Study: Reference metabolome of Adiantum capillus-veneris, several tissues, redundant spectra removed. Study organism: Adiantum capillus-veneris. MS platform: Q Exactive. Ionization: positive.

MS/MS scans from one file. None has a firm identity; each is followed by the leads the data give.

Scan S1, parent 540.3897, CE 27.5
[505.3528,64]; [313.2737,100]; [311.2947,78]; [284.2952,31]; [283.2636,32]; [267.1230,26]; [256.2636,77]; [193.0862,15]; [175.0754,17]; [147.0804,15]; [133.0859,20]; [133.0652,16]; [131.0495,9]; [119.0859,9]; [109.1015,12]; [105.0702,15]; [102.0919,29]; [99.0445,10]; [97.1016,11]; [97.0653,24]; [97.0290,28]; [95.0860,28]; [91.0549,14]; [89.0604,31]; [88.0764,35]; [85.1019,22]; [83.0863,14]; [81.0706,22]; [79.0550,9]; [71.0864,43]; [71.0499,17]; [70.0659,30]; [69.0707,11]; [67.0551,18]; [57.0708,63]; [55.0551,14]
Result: Ion formula probably C30H54NO7+. (p = 0.63).
Fragment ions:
505.3528: C30H49O6+ (loss of H2O + NH3)
313.2737: C19H37O3+
311.2947: C20H39O2+
284.2952: C18H38NO+
283.2636: C18H35O2+
267.1230: C14H19O5+
256.2636: C16H34NO+
193.0862: C11H13O3+
175.0754: C11H11O2+
147.0804: C10H11O+
133.0652: C9H9O+
131.0495: C9H7O+
119.0859: C9H11+
109.1015: C8H13+
105.0702: C8H9+
99.0445: C5H7O2+
97.1016: C7H13+
97.0653: C6H9O+
97.0290: C5H5O2+
95.0860: C7H11+
91.0549: C7H7+
85.1019: C6H13+
83.0863: C6H11+
81.0706: C6H9+
79.0550: C6H7+
71.0864: C5H11+
71.0499: C4H7O+
69.0707: C5H9+
67.0551: C5H7+
57.0708: C4H9+
55.0551: C4H7+

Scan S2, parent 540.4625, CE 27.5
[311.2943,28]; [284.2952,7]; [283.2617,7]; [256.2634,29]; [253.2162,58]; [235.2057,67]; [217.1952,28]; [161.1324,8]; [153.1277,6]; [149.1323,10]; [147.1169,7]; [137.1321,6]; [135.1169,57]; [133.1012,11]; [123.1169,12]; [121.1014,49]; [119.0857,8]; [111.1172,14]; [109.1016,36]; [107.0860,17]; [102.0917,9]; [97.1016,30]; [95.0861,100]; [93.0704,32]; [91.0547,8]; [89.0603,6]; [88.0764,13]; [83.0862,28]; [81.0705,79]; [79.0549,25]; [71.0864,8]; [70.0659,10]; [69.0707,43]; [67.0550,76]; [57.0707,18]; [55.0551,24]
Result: Ion formula probably C32H62NO5+. (p = 0.83).
Fragment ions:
311.2943: C20H39O2+
284.2952: C18H38NO+
256.2634: C16H34NO+
253.2162: C16H29O2+
235.2057: C16H27O+
217.1952: C16H25+
161.1324: C12H17+
153.1277: C10H17O+
149.1323: C11H17+
147.1169: C11H15+
137.1321: C10H17+
135.1169: C10H15+
133.1012: C10H13+
123.1169: C9H15+
121.1014: C9H13+
119.0857: C9H11+
111.1172: C8H15+
109.1016: C8H13+
107.0860: C8H11+
97.1016: C7H13+
95.0861: C7H11+
93.0704: C7H9+
91.0547: C7H7+
83.0862: C6H11+
81.0705: C6H9+
79.0549: C6H7+
71.0864: C5H11+
69.0707: C5H9+
67.0550: C5H7+
57.0707: C4H9+
55.0551: C4H7+

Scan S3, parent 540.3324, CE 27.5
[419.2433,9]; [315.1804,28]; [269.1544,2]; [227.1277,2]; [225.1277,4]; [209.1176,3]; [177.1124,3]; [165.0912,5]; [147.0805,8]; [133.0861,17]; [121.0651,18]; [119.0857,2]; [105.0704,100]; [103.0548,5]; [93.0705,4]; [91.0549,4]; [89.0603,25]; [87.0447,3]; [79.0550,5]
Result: By mass alone: 147.0805 C10H11O+, 133.0861 C6H13O3+, 121.0651 C8H9O+, 105.0704 C8H9+, 89.0603 C4H9O2+. Possible markers: 133.0861 (polyethylene glycol unit), 89.0603 (polyethylene glycol unit). No formula scored well. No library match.

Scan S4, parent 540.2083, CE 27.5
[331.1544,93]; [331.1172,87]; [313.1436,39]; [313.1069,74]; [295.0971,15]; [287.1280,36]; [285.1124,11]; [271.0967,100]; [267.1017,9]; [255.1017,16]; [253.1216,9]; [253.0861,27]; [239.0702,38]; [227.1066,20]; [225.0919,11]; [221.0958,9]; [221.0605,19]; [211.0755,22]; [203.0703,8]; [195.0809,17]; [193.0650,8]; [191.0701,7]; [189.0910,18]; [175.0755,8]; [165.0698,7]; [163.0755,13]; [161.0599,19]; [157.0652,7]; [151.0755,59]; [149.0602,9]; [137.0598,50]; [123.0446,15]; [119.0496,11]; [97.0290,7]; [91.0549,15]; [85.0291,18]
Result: Ion C25H34NO12+, likely [M+NH4]+ of C25H30O12; structure open. (p = 0.76).
Fragment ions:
331.1544: C19H23O5+
313.1436: C19H21O4+
313.1069: C18H17O5+
295.0971: C18H15O4+
287.1280: C17H19O4+
285.1124: C17H17O4+
271.0967: C16H15O4+
267.1017: C17H15O3+
255.1017: C16H15O3+
253.0861: C16H13O3+
239.0702: C15H11O3+
227.1066: C15H15O2+
225.0919: C15H13O2+
221.0958: C16H13O+
221.0605: C15H9O2+
211.0755: C14H11O2+
203.0703: C12H11O3+
195.0809: C14H11O+
193.0650: C14H9O+
191.0701: C11H11O3+
189.0910: C12H13O2+
175.0755: C11H11O2+
165.0698: C13H9+
163.0755: C10H11O2+
161.0599: C10H9O2+
157.0652: C11H9O+
151.0755: C9H11O2+
149.0602: C9H9O2+
137.0598: C8H9O2+
123.0446: C7H7O2+
119.0496: C8H7O+
97.0290: C5H5O2+
91.0549: C7H7+
85.0291: C4H5O2+

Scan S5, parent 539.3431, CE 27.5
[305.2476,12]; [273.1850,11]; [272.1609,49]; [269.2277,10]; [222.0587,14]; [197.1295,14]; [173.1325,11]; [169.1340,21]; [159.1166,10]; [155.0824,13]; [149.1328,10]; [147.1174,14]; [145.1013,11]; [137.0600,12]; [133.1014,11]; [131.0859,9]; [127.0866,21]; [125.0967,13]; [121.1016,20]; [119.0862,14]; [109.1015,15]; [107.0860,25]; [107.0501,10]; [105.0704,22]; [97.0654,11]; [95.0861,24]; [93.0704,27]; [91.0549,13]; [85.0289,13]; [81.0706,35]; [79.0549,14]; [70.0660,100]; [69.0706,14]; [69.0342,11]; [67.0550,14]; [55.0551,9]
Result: By mass alone: 173.1325 C13H17+, 169.1340 C9H17N2O+, 155.0824 C7H11N2O2+, 149.1328 C11H17+, 147.1174 C11H15+, 145.1013 C11H13+, 137.0600 C8H9O2+, 133.1014 C10H13+, 131.0859 C10H11+, 127.0866 C6H11N2O+, 125.0967 C8H13O+, 121.1016 C9H13+, 119.0862 C9H11+, 109.1015 C8H13+, 107.0860 C8H11+, 105.0704 C8H9+, 97.0654 C6H9O+, 95.0861 C7H11+, 93.0704 C7H9+, 91.0549 C7H7+, 85.0289 C4H5O2+. No formula scored well. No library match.

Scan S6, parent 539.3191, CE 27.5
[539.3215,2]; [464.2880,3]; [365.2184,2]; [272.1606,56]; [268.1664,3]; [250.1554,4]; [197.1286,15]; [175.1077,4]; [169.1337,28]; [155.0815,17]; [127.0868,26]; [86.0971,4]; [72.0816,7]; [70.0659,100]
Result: [M+H]+ of C25H42N6O7; a weak lead is CCC(C)C(NC(=O)C1CCCN1C(=O)CN)C(=O)NCC(=O)N1CCCC1C(=O)NC(C(=O)O)C(C)C or something close to it. Likely class: Polypeptides. (p = 0.51).
Fragment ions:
539.3215: C25H43N6O7+ (precursor)
272.1606: C12H22N3O4+
197.1286: C10H17N2O2+
169.1337: C9H17N2O+
155.0815: C7H11N2O2+
127.0868: C6H11N2O+
86.0971: C5H12N+
72.0816: C4H10N+
70.0659: C4H8N+
Possible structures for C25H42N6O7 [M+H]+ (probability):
CCC(C)C(NC(=O)C1CCCN1C(=O)CN)C(=O)NCC(=O)N1CCCC1C(=O)NC(C(=O)O)C(C)C (0.33)
CC(C)CC(NC(=O)C1CCCN1C(=O)CN)C(=O)NCC(=O)N1CCCC1C(=O)NC(C(=O)O)C(C)C (in silico) (0.05)
something else (0.62)

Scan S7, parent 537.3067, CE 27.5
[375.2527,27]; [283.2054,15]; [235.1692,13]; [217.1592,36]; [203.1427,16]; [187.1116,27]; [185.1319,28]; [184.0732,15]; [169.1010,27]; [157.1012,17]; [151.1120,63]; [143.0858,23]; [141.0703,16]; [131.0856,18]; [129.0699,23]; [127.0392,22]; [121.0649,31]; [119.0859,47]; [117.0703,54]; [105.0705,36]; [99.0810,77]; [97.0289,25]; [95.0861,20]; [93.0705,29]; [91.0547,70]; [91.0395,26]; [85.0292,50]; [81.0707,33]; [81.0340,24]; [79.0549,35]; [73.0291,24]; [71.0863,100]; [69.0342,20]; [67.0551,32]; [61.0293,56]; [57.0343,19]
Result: Ion formula probably C24H50NaO9S+. The call may need more than this one scan. (p = 0.74).
Fragment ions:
283.2054: C20H27O+
235.1692: C15H23O2+
217.1592: C15H21O+
203.1427: C14H19O+
187.1116: C13H15O+
185.1319: C14H17+
184.0732: C9H12O4+•
169.1010: C13H13+
157.1012: C12H13+
151.1120: C10H15O+
143.0858: C11H11+
131.0856: C10H11+
129.0699: C10H9+
127.0392: C6H7O3+
121.0649: C8H9O+
119.0859: C9H11+
117.0703: C9H9+
105.0705: C8H9+
99.0810: C6H11O+
97.0289: C5H5O2+
95.0861: C7H11+
93.0705: C7H9+
91.0547: C7H7+
91.0395: C3H7O3+
85.0292: C4H5O2+
81.0707: C6H9+
81.0340: C5H5O+
79.0549: C6H7+
73.0291: C3H5O2+
71.0863: C5H11+
69.0342: C4H5O+
67.0551: C5H7+
61.0293: C2H5O2+
57.0343: C3H5O+
Possible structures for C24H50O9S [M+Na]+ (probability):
CCCCCCCCCCCCCCOCCOCCOCCOCCOCCOS(=O)(=O)O (0.44)
something else (0.56)

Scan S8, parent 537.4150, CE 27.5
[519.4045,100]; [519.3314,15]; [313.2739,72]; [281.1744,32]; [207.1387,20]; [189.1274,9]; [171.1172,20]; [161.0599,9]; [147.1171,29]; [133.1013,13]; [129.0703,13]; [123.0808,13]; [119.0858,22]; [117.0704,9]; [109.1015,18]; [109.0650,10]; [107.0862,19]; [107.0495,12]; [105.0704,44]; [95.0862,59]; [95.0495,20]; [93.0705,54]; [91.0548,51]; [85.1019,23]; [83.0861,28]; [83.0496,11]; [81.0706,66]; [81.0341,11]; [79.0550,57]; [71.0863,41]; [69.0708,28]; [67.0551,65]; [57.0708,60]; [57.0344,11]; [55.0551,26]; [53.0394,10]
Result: Ion formula probably C32H57O6+.
Fragment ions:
519.4045: C32H55O5+ (loss of H2O)
313.2739: C19H37O3+
207.1387: C13H19O2+
189.1274: C13H17O+
171.1172: C13H15+
161.0599: C10H9O2+
147.1171: C11H15+
133.1013: C10H13+
129.0703: C10H9+
123.0808: C8H11O+
119.0858: C9H11+
117.0704: C9H9+
109.1015: C8H13+
109.0650: C7H9O+
107.0862: C8H11+
107.0495: C7H7O+
105.0704: C8H9+
95.0862: C7H11+
95.0495: C6H7O+
93.0705: C7H9+
91.0548: C7H7+
85.1019: C6H13+
83.0861: C6H11+
83.0496: C5H7O+
81.0706: C6H9+
81.0341: C5H5O+
79.0550: C6H7+
71.0863: C5H11+
69.0708: C5H9+
67.0551: C5H7+
57.0708: C4H9+
57.0344: C3H5O+
55.0551: C4H7+
53.0394: C4H5+

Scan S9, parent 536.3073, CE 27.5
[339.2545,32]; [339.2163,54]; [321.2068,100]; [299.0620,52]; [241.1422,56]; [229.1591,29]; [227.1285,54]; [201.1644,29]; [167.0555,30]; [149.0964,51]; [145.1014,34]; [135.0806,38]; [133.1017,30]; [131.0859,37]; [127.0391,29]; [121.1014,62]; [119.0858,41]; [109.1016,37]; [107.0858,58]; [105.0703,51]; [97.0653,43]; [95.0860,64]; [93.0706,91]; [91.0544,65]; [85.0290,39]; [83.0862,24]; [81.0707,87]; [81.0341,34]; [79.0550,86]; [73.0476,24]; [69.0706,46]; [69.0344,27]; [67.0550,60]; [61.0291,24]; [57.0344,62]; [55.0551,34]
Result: Ion C25H46NO11+, likely [M+NH4]+ of C25H42O11; structure open. (p = 0.97).
Fragment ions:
339.2545: C20H35O4+
299.0620: C9H15O11+
229.1591: C16H21O+
227.1285: C12H19O4+
201.1644: C15H21+
167.0555: C5H11O6+
149.0964: C10H13O+
145.1014: C11H13+
135.0806: C9H11O+
133.1017: C10H13+
131.0859: C10H11+
127.0391: C6H7O3+
121.1014: C9H13+
119.0858: C9H11+
109.1016: C8H13+
107.0858: C8H11+
105.0703: C8H9+
97.0653: C6H9O+
95.0860: C7H11+
93.0706: C7H9+
91.0544: C7H7+
85.0290: C4H5O2+
83.0862: C6H11+
81.0707: C6H9+
81.0341: C5H5O+
79.0550: C6H7+
69.0706: C5H9+
69.0344: C4H5O+
67.0550: C5H7+
61.0291: C2H5O2+
57.0344: C3H5O+
55.0551: C4H7+

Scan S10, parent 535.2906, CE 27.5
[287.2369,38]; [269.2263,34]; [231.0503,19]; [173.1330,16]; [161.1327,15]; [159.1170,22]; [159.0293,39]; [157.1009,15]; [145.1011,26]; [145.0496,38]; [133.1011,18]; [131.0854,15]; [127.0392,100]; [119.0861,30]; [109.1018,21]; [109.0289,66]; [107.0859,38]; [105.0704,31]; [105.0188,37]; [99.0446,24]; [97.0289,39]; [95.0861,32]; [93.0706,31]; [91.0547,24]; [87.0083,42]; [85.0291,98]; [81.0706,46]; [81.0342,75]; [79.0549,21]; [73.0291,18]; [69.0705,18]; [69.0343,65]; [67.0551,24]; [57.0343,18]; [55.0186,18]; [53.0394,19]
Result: Ion formula probably C29H43O9+. (p = 0.82).
Fragment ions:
287.2369: C20H31O+
269.2263: C20H29+
231.0503: C9H11O7+
173.1330: C13H17+
161.1327: C12H17+
159.1170: C12H15+
159.0293: C6H7O5+
157.1009: C12H13+
145.1011: C11H13+
145.0496: C6H9O4+
133.1011: C10H13+
131.0854: C10H11+
127.0392: C6H7O3+
119.0861: C9H11+
109.1018: C8H13+
109.0289: C6H5O2+
107.0859: C8H11+
105.0704: C8H9+
105.0188: C3H5O4+
99.0446: C5H7O2+
97.0289: C5H5O2+
95.0861: C7H11+
93.0706: C7H9+
91.0547: C7H7+
87.0083: C3H3O3+
85.0291: C4H5O2+
81.0706: C6H9+
81.0342: C5H5O+
79.0549: C6H7+
73.0291: C3H5O2+
69.0705: C5H9+
69.0343: C4H5O+
67.0551: C5H7+
57.0343: C3H5O+
55.0186: C3H3O+
53.0394: C4H5+

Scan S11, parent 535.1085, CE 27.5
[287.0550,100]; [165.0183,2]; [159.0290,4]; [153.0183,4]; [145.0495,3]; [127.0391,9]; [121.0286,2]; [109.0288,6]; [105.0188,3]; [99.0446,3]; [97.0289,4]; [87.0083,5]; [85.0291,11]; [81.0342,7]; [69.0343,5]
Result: [M+H]+ of C24H22O14; probably UNII-Y21Y84KXUM, O=C(O)CC(=O)OCC1OC(Oc2c(-c3ccc(O)cc3)oc3cc(O)cc(O)c3c2=O)C(O)C(O)C1O or a near isomer. Likely class: Flavonoids. (p = 0.75).
Fragment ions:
287.0550: C15H11O6+
153.0183: C7H5O4+
127.0391: C6H7O3+
109.0288: C6H5O2+
97.0289: C5H5O2+
87.0083: C3H3O3+
85.0291: C4H5O2+
81.0342: C5H5O+
69.0343: C4H5O+
Possible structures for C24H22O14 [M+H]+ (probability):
UNII-Y21Y84KXUM, O=C(O)CC(=O)OCC1OC(Oc2c(-c3ccc(O)cc3)oc3cc(O)cc(O)c3c2=O)C(O)C(O)C1O (0.75)
something else (0.25)

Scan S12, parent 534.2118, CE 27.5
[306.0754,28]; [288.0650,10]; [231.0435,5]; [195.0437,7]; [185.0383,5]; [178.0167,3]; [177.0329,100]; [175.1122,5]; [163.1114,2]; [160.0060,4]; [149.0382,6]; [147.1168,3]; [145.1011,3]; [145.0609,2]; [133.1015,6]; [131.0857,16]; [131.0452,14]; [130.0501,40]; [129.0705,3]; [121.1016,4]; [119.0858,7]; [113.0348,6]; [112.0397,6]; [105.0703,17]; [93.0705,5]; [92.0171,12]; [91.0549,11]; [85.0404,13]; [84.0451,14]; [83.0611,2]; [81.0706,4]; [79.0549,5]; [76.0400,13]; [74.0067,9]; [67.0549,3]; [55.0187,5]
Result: By mass alone: 133.1015 C10H13+, 131.0857 C10H11+, 130.0501 C5H8NO3+, 119.0858 C9H11+, 113.0348 C4H5N2O2+, 112.0397 C5H6NO2+, 105.0703 C8H9+, 93.0705 C7H9+, 91.0549 C7H7+, 84.0451 C4H6NO+, 79.0549 C6H7+. Tentative formulas, best first: C22H36N3O10S+, score 0.24. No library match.

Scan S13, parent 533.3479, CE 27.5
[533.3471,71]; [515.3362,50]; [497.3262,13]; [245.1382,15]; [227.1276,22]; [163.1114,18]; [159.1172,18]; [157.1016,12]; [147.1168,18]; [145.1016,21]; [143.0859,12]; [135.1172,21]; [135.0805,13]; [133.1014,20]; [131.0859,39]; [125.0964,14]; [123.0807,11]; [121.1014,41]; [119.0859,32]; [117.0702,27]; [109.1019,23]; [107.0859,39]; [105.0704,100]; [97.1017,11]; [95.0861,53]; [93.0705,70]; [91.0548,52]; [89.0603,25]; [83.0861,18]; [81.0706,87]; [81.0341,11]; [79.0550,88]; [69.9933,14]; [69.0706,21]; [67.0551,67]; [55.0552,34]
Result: Ion formula probably C31H49O7+. (p = 0.63).
Fragment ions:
533.3471: C31H49O7+ (precursor)
497.3262: C31H45O5+ (loss of 2 H2O)
245.1382: C12H21O5+
227.1276: C12H19O4+
163.1114: C11H15O+
159.1172: C12H15+
157.1016: C12H13+
147.1168: C11H15+
145.1016: C11H13+
143.0859: C11H11+
135.1172: C10H15+
135.0805: C9H11O+
133.1014: C10H13+
131.0859: C10H11+
125.0964: C8H13O+
123.0807: C8H11O+
121.1014: C9H13+
119.0859: C9H11+
117.0702: C9H9+
109.1019: C8H13+
107.0859: C8H11+
105.0704: C8H9+
97.1017: C7H13+
95.0861: C7H11+
93.0705: C7H9+
91.0548: C7H7+
83.0861: C6H11+
81.0706: C6H9+
81.0341: C5H5O+
79.0550: C6H7+
69.0706: C5H9+
67.0551: C5H7+
55.0552: C4H7+

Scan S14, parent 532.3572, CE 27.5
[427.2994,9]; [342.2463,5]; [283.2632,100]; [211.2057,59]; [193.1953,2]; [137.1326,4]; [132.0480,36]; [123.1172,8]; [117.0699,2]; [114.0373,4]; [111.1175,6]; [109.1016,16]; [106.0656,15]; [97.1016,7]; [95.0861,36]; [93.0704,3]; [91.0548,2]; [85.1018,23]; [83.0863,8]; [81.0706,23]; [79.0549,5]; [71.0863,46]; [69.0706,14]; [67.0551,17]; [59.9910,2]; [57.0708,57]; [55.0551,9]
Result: By mass alone: 123.1172 C9H15+, 111.1175 C8H15+, 109.1016 C8H13+, 106.0656 C7H8N+, 97.1016 C7H13+, 95.0861 C7H11+, 85.1018 C6H13+, 79.0549 C6H7+. No formula scored well. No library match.

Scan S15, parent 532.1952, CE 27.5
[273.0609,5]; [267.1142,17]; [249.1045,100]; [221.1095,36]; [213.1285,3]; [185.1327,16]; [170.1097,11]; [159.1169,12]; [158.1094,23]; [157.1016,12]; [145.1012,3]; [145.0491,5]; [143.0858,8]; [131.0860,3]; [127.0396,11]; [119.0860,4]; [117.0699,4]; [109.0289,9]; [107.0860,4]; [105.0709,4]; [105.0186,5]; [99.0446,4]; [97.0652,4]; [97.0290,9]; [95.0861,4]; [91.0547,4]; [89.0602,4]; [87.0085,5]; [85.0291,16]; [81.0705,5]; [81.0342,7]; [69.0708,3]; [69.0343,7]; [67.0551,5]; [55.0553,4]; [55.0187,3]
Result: Ion formula probably C24H35ClNO10+. (p = 0.59).
Fragment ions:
273.0609: C11H13O8+
249.1045: C15H18ClO+
221.1095: C14H18Cl+
185.1327: C14H17+
170.1097: C13H14+•
159.1169: C12H15+
158.1094: C12H14+•
157.1016: C12H13+
145.0491: C6H9O4+
143.0858: C11H11+
127.0396: C6H7O3+
119.0860: C9H11+
109.0289: C6H5O2+
105.0186: C3H5O4+
99.0446: C5H7O2+
97.0290: C5H5O2+
95.0861: C7H11+
91.0547: C7H7+
89.0602: C4H9O2+
87.0085: C3H3O3+
85.0291: C4H5O2+
81.0705: C6H9+
81.0342: C5H5O+
69.0343: C4H5O+
67.0551: C5H7+

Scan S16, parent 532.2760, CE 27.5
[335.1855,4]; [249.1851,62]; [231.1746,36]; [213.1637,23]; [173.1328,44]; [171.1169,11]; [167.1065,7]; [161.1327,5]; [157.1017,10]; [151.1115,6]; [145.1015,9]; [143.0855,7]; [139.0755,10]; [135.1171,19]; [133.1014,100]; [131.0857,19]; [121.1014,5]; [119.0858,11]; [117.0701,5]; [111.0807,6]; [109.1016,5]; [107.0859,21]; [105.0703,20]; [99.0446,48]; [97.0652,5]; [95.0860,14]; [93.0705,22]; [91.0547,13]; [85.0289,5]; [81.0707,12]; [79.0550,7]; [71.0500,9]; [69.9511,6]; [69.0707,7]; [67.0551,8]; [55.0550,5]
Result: Tentative formulas, best first: C25H42NO11+, score 0.75; C26H46NO6S2+, score 0.18. Top candidate: [M+NH4]+ of C25H38O11. If C25H42NO11+: peaks explained: 335.1855 C19H27O5+, 249.1851 C16H25O2+, 231.1746 C16H23O+, 213.1637 C16H21+, 173.1328 C13H17+, 171.1169 C13H15+, 167.1065 C10H15O2+, 161.1327 C12H17+, 157.1017 C12H13+, 151.1115 C10H15O+, 145.1015 C11H13+, 143.0855 C11H11+, 139.0755 C8H11O2+, 135.1171 C10H15+, 133.1014 C10H13+, 131.0857 C10H11+, 121.1014 C9H13+, 119.0858 C9H11+, 117.0701 C9H9+, 111.0807 C7H11O+, 109.1016 C8H13+, 107.0859 C8H11+, 105.0703 C8H9+, 99.0446 C5H7O2+, 97.0652 C6H9O+, 95.0860 C7H11+, 93.0705 C7H9+, 91.0547 C7H7+, 85.0289 C4H5O2+, 81.0707 C6H9+, 79.0550 C6H7+, 71.0500 C4H7O+, 69.0707 C5H9+, 67.0551 C5H7+, 55.0550 C4H7+. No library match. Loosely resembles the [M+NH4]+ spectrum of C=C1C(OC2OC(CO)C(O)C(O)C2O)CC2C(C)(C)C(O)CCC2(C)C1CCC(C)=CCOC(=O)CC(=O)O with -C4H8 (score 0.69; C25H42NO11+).
